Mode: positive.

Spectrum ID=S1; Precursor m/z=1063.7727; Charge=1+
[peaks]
mz 54.9118; i 33
mz 57.0339; i 53; id C3H5O+
mz 59.0497; i 999; id C3H7O+
mz 108.0341; i 33
mz 117.0913; i 290; id C6H13O2+
mz 175.1334; i 138; id C9H19O3+
mz 389.0350; i 32
mz 499.0380; i 40
mz 723.5459; i 37
mz 755.9855; i 38
mz 967.3651; i 37
mz 1020.0410; i 38
END
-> Ion formula probably C54H111O19+. This ion alone may not settle the call. Eluted at 7.5 min.

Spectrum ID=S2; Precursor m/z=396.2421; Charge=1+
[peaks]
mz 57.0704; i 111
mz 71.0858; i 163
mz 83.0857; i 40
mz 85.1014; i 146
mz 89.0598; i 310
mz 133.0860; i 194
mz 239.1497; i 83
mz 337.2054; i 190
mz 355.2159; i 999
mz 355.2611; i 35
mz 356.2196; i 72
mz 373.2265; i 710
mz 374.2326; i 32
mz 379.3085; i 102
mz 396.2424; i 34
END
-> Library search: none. Formula: undetermined. Low-mass fragments fit 133.0860 C6H13O3+, 89.0598 C4H9O2+, 85.1014 C6H13+, 71.0858 C5H11+, 57.0704 C4H9+. Often a marker: 133.0860 (polyethylene glycol unit), 89.0598 (polyethylene glycol unit); isomers are possible. Eluted at 6.0 min.

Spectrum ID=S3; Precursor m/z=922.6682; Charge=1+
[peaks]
mz 57.0704; i 345; id C4H9+
mz 69.0704; i 55; id C5H9+
mz 71.0859; i 380; id C5H11+
mz 73.0651; i 90; id C4H9O+
mz 85.1014; i 239; id C6H13+
mz 87.0442; i 189; id C4H7O2+
mz 89.0598; i 999; id C4H9O2+
mz 97.1011; i 35
mz 99.1168; i 39
mz 111.1170; i 36
mz 113.1327; i 32
mz 117.0911; i 123; id C6H13O2+
mz 131.0707; i 51; id C6H11O3+
mz 133.0861; i 547; id C6H13O3+
mz 177.1122; i 130; id C8H17O4+
mz 447.3472; i 47; id C28H47O4+
END
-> Tentatively CCCCCCCCCCCCCOCCOCCOCCOCCOCCOCCOCCOCCOCCOCCOCCOCCOCCOCCOCCOCCO or a related isomer (C45H92O17, [M+NH4]+). Eluted at 6.9 min.
Chance of each structure for C45H92O17 [M+NH4]+: CCCCCCCCCCCCCOCCOCCOCCOCCOCCOCCOCCOCCOCCOCCOCCOCCOCCOCCOCCOCCO 0.33 | CC(C)CCCCCCCCCCOCCOCCOCCOCCOCCOCCOCCOCCOCCOCCOCCOCCOCCOCCOCCOCCO 0.09 | not listed 0.58

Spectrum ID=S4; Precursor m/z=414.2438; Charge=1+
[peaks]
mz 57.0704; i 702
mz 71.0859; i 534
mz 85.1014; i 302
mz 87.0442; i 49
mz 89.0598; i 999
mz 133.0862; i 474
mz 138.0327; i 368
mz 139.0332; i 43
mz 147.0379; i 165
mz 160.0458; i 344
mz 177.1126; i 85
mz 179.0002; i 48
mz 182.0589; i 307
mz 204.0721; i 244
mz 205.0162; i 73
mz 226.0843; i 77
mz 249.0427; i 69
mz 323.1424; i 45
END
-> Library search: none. Formula: undetermined. Low-mass fragments fit 133.0862 C6H13O3+, 89.0598 C4H9O2+, 85.1014 C6H13+, 71.0859 C5H11+, 57.0704 C4H9+. Often a marker: 133.0862 (polyethylene glycol unit), 89.0598 (polyethylene glycol unit); isomers are possible. Eluted at 7.1 min.

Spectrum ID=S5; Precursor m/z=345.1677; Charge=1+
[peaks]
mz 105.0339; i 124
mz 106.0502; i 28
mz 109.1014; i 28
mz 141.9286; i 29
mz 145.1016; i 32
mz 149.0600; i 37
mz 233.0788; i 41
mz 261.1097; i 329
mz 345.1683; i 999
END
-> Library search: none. Formula: undetermined. Low-mass fragments fit 145.1016 C11H13+, 109.1014 C8H13+, 106.0502 C3H8NO3+. Eluted at 6.1 min.

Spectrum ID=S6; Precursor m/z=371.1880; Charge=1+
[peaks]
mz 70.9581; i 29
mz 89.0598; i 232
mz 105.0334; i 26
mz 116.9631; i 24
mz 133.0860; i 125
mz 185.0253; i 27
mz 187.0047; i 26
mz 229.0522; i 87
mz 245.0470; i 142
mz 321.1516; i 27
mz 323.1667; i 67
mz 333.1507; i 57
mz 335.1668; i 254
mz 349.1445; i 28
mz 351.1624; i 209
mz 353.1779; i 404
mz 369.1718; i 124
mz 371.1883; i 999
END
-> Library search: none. Formula: undetermined. Neutral losses: H2O to 353.1779, 2 H2O to 335.1668. Low-mass fragments fit 133.0860 C6H13O3+, 89.0598 C4H9O2+. Often a marker: 133.0860 (polyethylene glycol unit), 89.0598 (polyethylene glycol unit); isomers are possible. Eluted at 6.0 min.

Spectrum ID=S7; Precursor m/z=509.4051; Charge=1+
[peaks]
mz 54.0764; i 47
mz 57.0703; i 335; id C4H9+
mz 71.0858; i 363; id C5H11+
mz 85.1013; i 135; id C6H13+
mz 87.0441; i 116; id C4H7O2+
mz 89.0597; i 747
mz 103.0390; i 78; id C4H7O3+
mz 133.0857; i 393
mz 183.1510; i 62
mz 227.2006; i 999; id C14H27O2+
mz 352.1892; i 76
END
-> Ion formula probably C27H57O8+. Eluted at 7.6 min.
Chance of each structure for C27H56O8 [M+H]+: CCCCCCCCCCCCCOCCOCCOCCOCCOCCOCCOCCO 0.28 | not listed 0.72

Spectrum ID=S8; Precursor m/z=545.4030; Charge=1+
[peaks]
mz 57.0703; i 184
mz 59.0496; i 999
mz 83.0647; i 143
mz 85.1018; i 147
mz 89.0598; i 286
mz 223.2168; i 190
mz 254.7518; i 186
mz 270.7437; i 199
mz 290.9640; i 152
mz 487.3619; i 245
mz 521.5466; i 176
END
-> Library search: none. Ranked ion formulas (unconfirmed): C30H57O8+, score 0.22. Low-mass fragments fit 89.0598 C4H9O2+, 85.1018 C6H13+, 59.0496 C3H7O+, 57.0703 C4H9+. Often a marker: 89.0598 (polyethylene glycol unit); isomers are possible. Eluted at 7.5 min.

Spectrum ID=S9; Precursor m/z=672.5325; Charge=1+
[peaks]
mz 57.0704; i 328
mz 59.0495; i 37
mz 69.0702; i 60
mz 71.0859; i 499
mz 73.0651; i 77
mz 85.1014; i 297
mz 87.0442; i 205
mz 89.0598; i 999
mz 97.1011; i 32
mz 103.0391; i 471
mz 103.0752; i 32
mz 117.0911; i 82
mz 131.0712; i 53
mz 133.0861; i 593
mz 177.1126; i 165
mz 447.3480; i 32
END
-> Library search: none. Formula: undetermined. Low-mass fragments fit 133.0861 C6H13O3+, 117.0911 C6H13O2+, 103.0391 C4H7O3+, 89.0598 C4H9O2+, 87.0442 C4H7O2+, 85.1014 C6H13+, 73.0651 C4H9O+, 71.0859 C5H11+, 69.0702 C5H9+, 57.0704 C4H9+. Often a marker: 133.0861 (polyethylene glycol unit), 89.0598 (polyethylene glycol unit); isomers are possible. Eluted at 7.3 min.

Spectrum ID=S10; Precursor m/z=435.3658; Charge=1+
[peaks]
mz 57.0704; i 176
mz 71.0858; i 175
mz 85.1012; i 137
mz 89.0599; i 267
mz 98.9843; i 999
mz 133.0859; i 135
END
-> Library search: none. Formula: undetermined. Low-mass fragments fit 133.0859 C6H13O3+, 89.0599 C4H9O2+, 85.1012 C6H13+, 71.0858 C5H11+, 57.0704 C4H9+. Often a marker: 89.0599 (polyethylene glycol unit); isomers are possible. Eluted at 7.6 min.

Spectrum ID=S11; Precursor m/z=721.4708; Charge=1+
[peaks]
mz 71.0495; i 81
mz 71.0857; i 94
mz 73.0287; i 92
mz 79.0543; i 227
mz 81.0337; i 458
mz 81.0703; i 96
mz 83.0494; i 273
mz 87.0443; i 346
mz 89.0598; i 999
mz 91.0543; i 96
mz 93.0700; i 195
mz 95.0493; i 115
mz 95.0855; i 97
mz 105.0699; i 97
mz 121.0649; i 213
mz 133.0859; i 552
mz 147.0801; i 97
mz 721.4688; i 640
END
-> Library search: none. Ranked ion formulas (unconfirmed): C37H69O13+, score 0.28. Low-mass fragments fit 133.0859 C6H13O3+, 121.0649 C8H9O+, 105.0699 C8H9+, 95.0855 C7H11+, 95.0493 C6H7O+, 93.0700 C7H9+, 91.0543 C7H7+, 89.0598 C4H9O2+, 87.0443 C4H7O2+, 83.0494 C5H7O+, 81.0703 C6H9+, 81.0337 C5H5O+, 79.0543 C6H7+, 73.0287 C3H5O2+, 71.0857 C5H11+, 71.0495 C4H7O+. Often a marker: 133.0859 (polyethylene glycol unit), 89.0598 (polyethylene glycol unit); isomers are possible. Eluted at 6.4 min.

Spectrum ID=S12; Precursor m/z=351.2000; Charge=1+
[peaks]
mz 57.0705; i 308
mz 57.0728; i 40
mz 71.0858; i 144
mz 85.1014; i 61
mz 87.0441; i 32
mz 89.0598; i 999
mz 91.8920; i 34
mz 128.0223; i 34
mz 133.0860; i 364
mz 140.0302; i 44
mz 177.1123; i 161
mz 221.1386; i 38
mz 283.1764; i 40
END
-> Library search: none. Ranked ion formulas (unconfirmed): C16H31O8+, score 0.49. Low-mass fragments fit 133.0860 C6H13O3+, 89.0598 C4H9O2+, 85.1014 C6H13+, 71.0858 C5H11+, 57.0705 C4H9+. Often a marker: 133.0860 (polyethylene glycol unit), 89.0598 (polyethylene glycol unit); isomers are possible. Eluted at 7.2 min.

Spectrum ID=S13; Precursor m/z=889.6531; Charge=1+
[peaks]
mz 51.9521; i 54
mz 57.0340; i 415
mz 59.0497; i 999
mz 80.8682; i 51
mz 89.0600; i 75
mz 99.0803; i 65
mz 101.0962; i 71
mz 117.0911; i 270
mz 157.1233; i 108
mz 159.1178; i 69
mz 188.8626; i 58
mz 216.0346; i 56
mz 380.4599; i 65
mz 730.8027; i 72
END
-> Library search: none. Formula: undetermined. Low-mass fragments fit 117.0911 C6H13O2+, 101.0962 C6H13O+, 99.0803 C6H11O+, 89.0600 C4H9O2+, 59.0497 C3H7O+, 57.0340 C3H5O+. Eluted at 7.8 min.

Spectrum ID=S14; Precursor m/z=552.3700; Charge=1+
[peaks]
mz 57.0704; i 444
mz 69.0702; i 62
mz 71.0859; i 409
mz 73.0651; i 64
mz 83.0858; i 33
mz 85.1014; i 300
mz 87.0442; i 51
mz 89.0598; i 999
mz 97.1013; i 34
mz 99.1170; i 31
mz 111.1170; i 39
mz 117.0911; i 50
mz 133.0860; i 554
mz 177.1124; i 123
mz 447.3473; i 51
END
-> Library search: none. Formula: undetermined. Low-mass fragments fit 133.0860 C6H13O3+, 117.0911 C6H13O2+, 89.0598 C4H9O2+, 87.0442 C4H7O2+, 85.1014 C6H13+, 73.0651 C4H9O+, 71.0859 C5H11+, 69.0702 C5H9+, 57.0704 C4H9+. Often a marker: 133.0860 (polyethylene glycol unit), 89.0598 (polyethylene glycol unit); isomers are possible. Eluted at 7.1 min.

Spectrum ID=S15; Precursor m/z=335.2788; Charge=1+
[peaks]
mz 57.0704; i 341; id C4H9+
mz 71.0859; i 415; id C5H11+
mz 73.0651; i 34
mz 83.0858; i 72; id C6H11+
mz 85.1014; i 413; id C6H13+
mz 89.0599; i 999
mz 99.1170; i 37
mz 107.0703; i 57; id C4H11O3+
mz 133.0861; i 351
mz 151.0968; i 47; id C6H15O4+ (C12H24O lost)
mz 177.1125; i 50
mz 195.1228; i 213; id C8H19O5+ (C10H20 lost)
mz 335.2803; i 34; id C18H39O5+ precursor
END
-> Tentatively 2-[2-[2-(2-decoxyethoxy)ethoxy]ethoxy]ethanol, CCCCCCCCCCOCCOCCOCCOCCO or a related isomer (C18H38O5, [M+H]+). Eluted at 6.1 min.
Chance of each structure for C18H38O5 [M+H]+: 2-[2-[2-(2-decoxyethoxy)ethoxy]ethoxy]ethanol, CCCCCCCCCCOCCOCCOCCOCCO 0.70 | not listed 0.30

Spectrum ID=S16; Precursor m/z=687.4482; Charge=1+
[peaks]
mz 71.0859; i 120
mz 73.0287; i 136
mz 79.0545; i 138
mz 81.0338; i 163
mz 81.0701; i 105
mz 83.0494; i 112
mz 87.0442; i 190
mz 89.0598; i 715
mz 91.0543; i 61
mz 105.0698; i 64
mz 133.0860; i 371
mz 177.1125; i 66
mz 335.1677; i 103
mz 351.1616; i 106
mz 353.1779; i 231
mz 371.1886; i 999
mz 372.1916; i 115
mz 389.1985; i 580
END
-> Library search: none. Ranked ion formulas (unconfirmed): C37H67O9S+, score 0.67. Top candidate: [M+H]+ of C37H66O9S. Under C37H67O9S+: assigned ions: 389.1985 C19H33O6S+, 371.1886 C19H31O5S+, 353.1779 C19H29O4S+, 351.1616 C19H27O4S+, 335.1677 C19H27O3S+, 105.0698 C8H9+, 91.0543 C7H7+, 87.0442 C4H7O2+, 83.0494 C5H7O+, 81.0701 C6H9+, 81.0338 C5H5O+, 79.0545 C6H7+, 73.0287 C3H5O2+, 71.0859 C5H11+. Eluted at 6.0 min.

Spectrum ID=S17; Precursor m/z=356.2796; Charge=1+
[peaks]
mz 57.0704; i 269; id C4H9+
mz 67.0546; i 81; id C5H7+
mz 81.0700; i 205; id C6H9+
mz 93.0698; i 99; id C7H9+
mz 95.0858; i 216; id C7H11+
mz 105.0336; i 129; id C7H5O+
mz 109.1011; i 242; id C8H13+
mz 123.1167; i 103; id C9H15+
mz 154.1227; i 513; id C9H16NO+
mz 169.1225; i 128; id C10H17O2+ (C10H21NO2 lost)
mz 172.1328; i 449; id C9H18NO2+ (C11H20O2 lost)
mz 183.1381; i 119; id C11H19O2+ (C9H19NO2 lost)
mz 196.1336; i 106; id C11H18NO2+ (C9H20O2 lost)
mz 261.2210; i 86; id C18H29O+ (C2H9NO3 lost)
mz 278.2479; i 108; id C18H32NO+ (C2H6O3 lost)
mz 279.2323; i 106; id C18H31O2+ (C2H7NO2 lost)
mz 296.2580; i 396; id C18H34NO2+ (C2H4O2 lost)
mz 356.2810; i 999; id C20H38NO4+ precursor
END
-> C20H38NO4+; most likely C20H37NO4 as [M+H]+. No structure assigned. Eluted at 5.9 min.

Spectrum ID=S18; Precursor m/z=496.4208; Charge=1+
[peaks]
mz 57.0705; i 316; id C4H9+
mz 71.0859; i 286; id C5H11+
mz 85.1014; i 276; id C6H13+
mz 87.0443; i 54; id C4H7O2+
mz 89.0599; i 999
mz 103.0389; i 197; id C4H7O3+
mz 131.0708; i 53; id C6H11O3+
mz 133.0862; i 676
mz 177.1125; i 185
mz 283.1754; i 159; id C12H27O7+
mz 297.1557; i 36
mz 304.9915; i 30
mz 457.3583; i 33
mz 479.3936; i 37
END
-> Tentatively 3,6,9,12,15,18-Hexaoxadotriacontan-1-ol, CCCCCCCCCCCCCCOCCOCCOCCOCCOCCOCCO or a related isomer (C26H54O7, [M+NH4]+). Eluted at 7.4 min.
Chance of each structure for C26H54O7 [M+NH4]+: 3,6,9,12,15,18-Hexaoxadotriacontan-1-ol, CCCCCCCCCCCCCCOCCOCCOCCOCCOCCOCCO 0.58 | not listed 0.42

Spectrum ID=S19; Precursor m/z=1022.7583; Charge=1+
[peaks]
mz 57.0340; i 67; id C3H5O+
mz 59.0497; i 999; id C3H7O+
mz 115.0757; i 55; id C6H11O2+
mz 117.0911; i 323; id C6H13O2+
mz 175.1330; i 101; id C9H19O3+
END
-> Tentatively CC(O)COC(C)COC(C)COC(C)COC(C)COC(C)COC(C)COC(C)COC(C)COC(C)COC(C)COC(C)COC(C)COC(C)COC(C)COC(C)COC(C)CO (C51H104O18, [M+NH4]+). Eluted at 7.3 min.
Chance of each structure for C51H104O18 [M+NH4]+: CC(O)COC(C)COC(C)COC(C)COC(C)COC(C)COC(C)COC(C)COC(C)COC(C)COC(C)COC(C)COC(C)COC(C)COC(C)COC(C)COC(C)CO 0.68 | not listed 0.32

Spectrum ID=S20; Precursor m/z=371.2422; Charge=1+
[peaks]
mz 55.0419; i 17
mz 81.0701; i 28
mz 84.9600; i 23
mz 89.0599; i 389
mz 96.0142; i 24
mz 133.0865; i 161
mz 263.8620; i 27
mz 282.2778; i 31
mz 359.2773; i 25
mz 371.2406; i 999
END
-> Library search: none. Ranked ion formulas (unconfirmed): C20H35O6+, score 0.70. Top candidate: [M+H]+ of C20H34O6. Under C20H35O6+: fragments: 133.0865 C6H13O3+, 89.0599 C4H9O2+, 81.0701 C6H9+. Eluted at 6.2 min.

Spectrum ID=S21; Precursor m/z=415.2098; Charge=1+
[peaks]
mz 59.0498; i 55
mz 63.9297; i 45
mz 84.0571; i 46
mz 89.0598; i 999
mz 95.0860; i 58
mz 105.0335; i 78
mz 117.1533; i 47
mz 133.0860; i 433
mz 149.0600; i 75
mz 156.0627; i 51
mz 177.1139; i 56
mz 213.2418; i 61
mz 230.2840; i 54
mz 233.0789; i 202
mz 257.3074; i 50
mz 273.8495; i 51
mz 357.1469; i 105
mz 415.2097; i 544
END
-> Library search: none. Formula: undetermined. Low-mass fragments fit 133.0860 C6H13O3+, 95.0860 C7H11+, 89.0598 C4H9O2+, 59.0498 C3H7O+. Often a marker: 133.0860 (polyethylene glycol unit), 89.0598 (polyethylene glycol unit); isomers are possible. Eluted at 6.2 min.

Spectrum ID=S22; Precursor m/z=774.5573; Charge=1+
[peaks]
mz 57.0342; i 39
mz 57.0704; i 88; id C4H9+
mz 59.0497; i 999; id C3H7O+
mz 60.0532; i 42
mz 71.0859; i 200; id C5H11+
mz 73.0288; i 495; id C3H5O2+
mz 73.0650; i 46; id C4H9O+
mz 85.1012; i 141; id C6H13+
mz 87.0443; i 52; id C4H7O2+
mz 89.0600; i 372; id C4H9O2+
mz 103.0393; i 39
mz 108.0879; i 40
mz 117.0909; i 344; id C6H13O2+
mz 124.9185; i 42
mz 132.9369; i 43
mz 133.0859; i 204; id C6H13O3+
mz 195.1578; i 43
mz 735.1636; i 54
END
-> Ion formula probably C38H80NO14+. A better scan would help confirm this. Eluted at 7.5 min.
Chance of each structure for C38H76O14 [M+NH4]+: CCCCCCCCCCCCCC(=O)OCCOCCOCCOCCOCCOCCOCCOCCOCCOCCOCCOCCO 0.44 | not listed 0.56

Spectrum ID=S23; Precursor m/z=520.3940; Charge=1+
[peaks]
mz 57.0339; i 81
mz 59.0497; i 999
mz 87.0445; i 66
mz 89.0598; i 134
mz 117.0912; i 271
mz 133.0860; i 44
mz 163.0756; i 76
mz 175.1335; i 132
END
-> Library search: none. Ranked ion formulas (unconfirmed): C26H54N3O7+, score 0.21. Low-mass fragments fit 117.0912 C6H13O2+, 89.0598 C4H9O2+, 87.0445 C4H7O2+, 59.0497 C3H7O+, 57.0339 C3H5O+. Eluted at 7.3 min.

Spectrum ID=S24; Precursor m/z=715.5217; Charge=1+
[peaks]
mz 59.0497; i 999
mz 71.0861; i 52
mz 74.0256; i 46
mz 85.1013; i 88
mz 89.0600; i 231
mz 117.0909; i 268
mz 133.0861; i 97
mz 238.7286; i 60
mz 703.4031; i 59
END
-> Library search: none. Ranked ion formulas (unconfirmed): C36H75O13+, score 0.17. Low-mass fragments fit 133.0861 C6H13O3+, 117.0909 C6H13O2+, 89.0600 C4H9O2+, 85.1013 C6H13+, 71.0861 C5H11+, 59.0497 C3H7O+. Often a marker: 89.0600 (polyethylene glycol unit); isomers are possible. Eluted at 7.7 min.

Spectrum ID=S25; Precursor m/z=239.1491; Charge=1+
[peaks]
mz 57.0704; i 111; id C4H9+ (C6H14O6 lost)
mz 71.0858; i 55; id C5H11+ (C5H12O6 lost)
mz 89.0599; i 999; id C4H9O2+ (piece *CCOCCO)
mz 133.0862; i 344; id C6H13O3+ (piece *CCOCCOCCO)
mz 239.1485; i 43; id C10H23O6+ precursor
END
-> Likely pentaethylene glycol, OCCOCCOCCOCCOCCO (C10H22O6, [M+H]+). Eluted at 7.3 min.
Chance of each structure for C10H22O6 [M+H]+: pentaethylene glycol, OCCOCCOCCOCCOCCO 0.88 | not listed 0.12

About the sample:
Acquired on: Q Exactive
Run type: blank
Method: C18 RP-UHPLC Q Exactive positive
Project: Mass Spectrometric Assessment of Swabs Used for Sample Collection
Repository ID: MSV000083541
